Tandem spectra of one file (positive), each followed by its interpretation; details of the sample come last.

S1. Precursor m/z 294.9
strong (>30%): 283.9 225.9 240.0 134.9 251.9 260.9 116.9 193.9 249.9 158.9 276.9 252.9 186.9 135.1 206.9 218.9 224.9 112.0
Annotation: Likely inorganic or metal-containing ion. Confidence 0.65. RT = 1.3 min

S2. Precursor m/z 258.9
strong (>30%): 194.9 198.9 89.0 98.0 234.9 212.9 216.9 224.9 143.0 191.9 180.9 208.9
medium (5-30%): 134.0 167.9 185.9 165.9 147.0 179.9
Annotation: Likely inorganic or metal-containing ion. Confidence 0.65. RT = 1.2 min

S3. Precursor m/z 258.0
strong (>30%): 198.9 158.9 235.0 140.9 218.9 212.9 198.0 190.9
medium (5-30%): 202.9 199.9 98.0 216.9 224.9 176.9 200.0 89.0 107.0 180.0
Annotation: Likely inorganic or metal-containing ion. Confidence 0.65. RT = 1.1 min

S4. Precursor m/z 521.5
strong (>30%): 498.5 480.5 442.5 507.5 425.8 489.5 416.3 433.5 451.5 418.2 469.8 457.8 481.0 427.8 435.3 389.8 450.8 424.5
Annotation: Likely inorganic or metal-containing ion. Confidence 0.65. RT = 1.2 min

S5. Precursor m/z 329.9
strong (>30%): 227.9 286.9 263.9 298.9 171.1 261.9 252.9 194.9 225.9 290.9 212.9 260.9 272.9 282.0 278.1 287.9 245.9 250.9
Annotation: Likely inorganic or metal-containing ion. Confidence 0.65. RT = 1.3 min

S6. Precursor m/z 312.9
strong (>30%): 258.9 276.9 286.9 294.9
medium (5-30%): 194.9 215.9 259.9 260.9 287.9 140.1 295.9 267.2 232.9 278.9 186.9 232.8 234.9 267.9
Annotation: Likely inorganic or metal-containing ion. Confidence 0.65. RT = 1.1 min

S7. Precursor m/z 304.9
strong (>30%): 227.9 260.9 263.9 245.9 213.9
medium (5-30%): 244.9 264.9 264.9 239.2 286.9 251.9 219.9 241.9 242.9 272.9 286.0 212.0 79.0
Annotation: Likely inorganic or metal-containing ion. Confidence 0.65. RT = 1.3 min

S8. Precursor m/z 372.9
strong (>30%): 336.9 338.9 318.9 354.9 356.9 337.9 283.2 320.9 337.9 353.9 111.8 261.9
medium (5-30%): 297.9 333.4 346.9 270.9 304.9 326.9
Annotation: Likely inorganic or metal-containing ion. Confidence 0.65. RT = 1.2 min

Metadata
Organisms in the study include: Acropora yongei, Pocillopora damicornis, Bryopsis, Halimeda
Mass spectrometer: maXis
Sample: method: maXis instrument
Dataset: coral-algae laboratory interaction experiments
